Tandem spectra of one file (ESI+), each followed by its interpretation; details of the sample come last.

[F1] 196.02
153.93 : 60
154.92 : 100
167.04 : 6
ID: Likely inorganic or metal-containing ion. A better scan would help confirm this. Estimated probability 0.78. It comes off at 1232 s.

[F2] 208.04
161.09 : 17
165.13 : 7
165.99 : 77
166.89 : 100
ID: Likely inorganic or metal-containing ion. A better scan would help confirm this. Estimated probability 0.73. It comes off at 1233 s.

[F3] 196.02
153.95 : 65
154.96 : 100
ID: Likely inorganic or metal-containing ion. Estimated probability 0.65. It comes off at 1233 s.

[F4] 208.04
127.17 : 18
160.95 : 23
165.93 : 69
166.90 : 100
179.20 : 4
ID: Likely inorganic or metal-containing ion. A better scan would help confirm this. Estimated probability 0.57. It comes off at 1234 s.

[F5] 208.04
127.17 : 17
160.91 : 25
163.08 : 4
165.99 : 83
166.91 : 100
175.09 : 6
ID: Likely inorganic or metal-containing ion. A better scan would help confirm this. Estimated probability 0.77. It comes off at 1235 s.

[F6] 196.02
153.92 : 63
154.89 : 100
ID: Likely inorganic or metal-containing ion. A better scan would help confirm this. Estimated probability 0.78. It comes off at 1236 s.

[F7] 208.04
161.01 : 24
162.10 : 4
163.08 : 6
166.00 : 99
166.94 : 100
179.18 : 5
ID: Likely iron adduct ion: FeC7H15NONa+. Estimated probability 0.52. It comes off at 1237 s.

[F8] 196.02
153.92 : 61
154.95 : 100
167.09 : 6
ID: Likely inorganic or metal-containing ion. Estimated probability 0.65. It comes off at 1237 s.

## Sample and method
Source: Thalassiosira pseudonana
Mass spectrometer: Thermo Scientific LTQ FT Ultra
Study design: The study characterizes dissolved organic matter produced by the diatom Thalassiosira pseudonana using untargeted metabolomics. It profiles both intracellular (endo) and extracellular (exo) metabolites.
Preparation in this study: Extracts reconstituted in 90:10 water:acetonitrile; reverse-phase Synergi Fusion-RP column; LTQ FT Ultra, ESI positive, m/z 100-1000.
Extract: 90:10 water:acetonitrile
Method: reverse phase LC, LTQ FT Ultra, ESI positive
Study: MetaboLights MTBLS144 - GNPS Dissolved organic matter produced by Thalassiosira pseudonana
Keywords: Thalassiosira pseudonana
MassIVE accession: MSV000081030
